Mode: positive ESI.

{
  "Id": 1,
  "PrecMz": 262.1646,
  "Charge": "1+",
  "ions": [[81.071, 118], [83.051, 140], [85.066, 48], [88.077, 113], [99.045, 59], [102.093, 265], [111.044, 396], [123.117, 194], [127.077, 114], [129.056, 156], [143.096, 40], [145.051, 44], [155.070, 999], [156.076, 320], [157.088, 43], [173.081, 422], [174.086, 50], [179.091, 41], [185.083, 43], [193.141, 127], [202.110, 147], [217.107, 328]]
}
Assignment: Ion formula probably C12H24NO5+. Estimated probability 0.60. tR 140 s.
Peaks:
- m/z 81.071 C6H9+ loss of C6H15NO5
- m/z 83.051 C5H7O+ loss of C7H17NO4
- m/z 85.066 C5H9O+ loss of C7H15NO4
- m/z 99.045 C5H7O2+ loss of C7H17NO3
- m/z 111.044 C6H7O2+ loss of C6H17NO3
- m/z 123.117 C9H15+ loss of C3H9NO5
- m/z 127.077 C7H11O2+ loss of C5H13NO3
- m/z 129.056 C6H9O3+ loss of C6H15NO2
- m/z 145.051 C6H9O4+ loss of C6H15NO
- m/z 157.088 C8H13O3+ loss of C4H11NO2
- m/z 173.081 C8H13O4+ loss of C4H11NO
- m/z 179.091 C7H15O5+ loss of C5H9N
- m/z 185.083 C9H13O4+ loss of C3H11NO
- m/z 202.110 C9H16NO4+ loss of C3H8O
- m/z 217.107 C10H17O5+ loss of C2H7N

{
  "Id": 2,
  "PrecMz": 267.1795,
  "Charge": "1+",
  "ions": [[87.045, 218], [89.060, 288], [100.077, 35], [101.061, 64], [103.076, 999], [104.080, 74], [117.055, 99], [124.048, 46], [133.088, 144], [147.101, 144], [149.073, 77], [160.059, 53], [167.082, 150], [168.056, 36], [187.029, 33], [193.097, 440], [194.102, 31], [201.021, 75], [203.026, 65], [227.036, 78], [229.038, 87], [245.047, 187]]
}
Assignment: Tentatively 2,5,8,11,14,17-Hexaoxaoctadecane, COCCOCCOCCOCCOCCOC (C12H26O6, [M+H]+). Likely class: Organooxygen compounds. This scan alone may not settle the call. Estimated probability 0.67. tR 140 s.
Peaks:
- m/z 87.045 C4H7O2+ loss of C8H20O4
- m/z 89.060 C4H9O2+ loss of C8H18O4
- m/z 101.061 C5H9O2+ loss of C7H18O4
- m/z 103.076 C5H11O2+ loss of C7H16O4
- m/z 117.055 C5H9O3+ loss of C7H18O3
- m/z 147.101 C7H15O3+ loss of C5H12O3
Chance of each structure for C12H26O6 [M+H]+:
- 2,5,8,11,14,17-Hexaoxaoctadecane, COCCOCCOCCOCCOCCOC: 0.67
- something else: 0.33

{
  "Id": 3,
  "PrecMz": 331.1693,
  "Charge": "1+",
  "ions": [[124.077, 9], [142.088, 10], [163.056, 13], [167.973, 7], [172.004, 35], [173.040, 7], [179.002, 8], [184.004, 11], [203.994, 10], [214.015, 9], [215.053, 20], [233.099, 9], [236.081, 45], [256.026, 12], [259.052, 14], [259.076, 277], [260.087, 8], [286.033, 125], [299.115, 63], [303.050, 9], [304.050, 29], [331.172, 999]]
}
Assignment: Ion formula probably C14H28NaO7+. This ion alone may not settle the call. tR 140 s.

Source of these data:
Organism or sample type: Homo sapiens
Acquired on: Q Exactive
Preparation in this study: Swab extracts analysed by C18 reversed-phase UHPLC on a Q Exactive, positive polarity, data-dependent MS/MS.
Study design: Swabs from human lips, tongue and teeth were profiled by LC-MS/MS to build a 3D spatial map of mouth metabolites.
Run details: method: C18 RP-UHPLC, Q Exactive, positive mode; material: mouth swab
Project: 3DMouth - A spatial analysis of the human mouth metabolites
Tags: Human, Swab, Mouth, Teeth
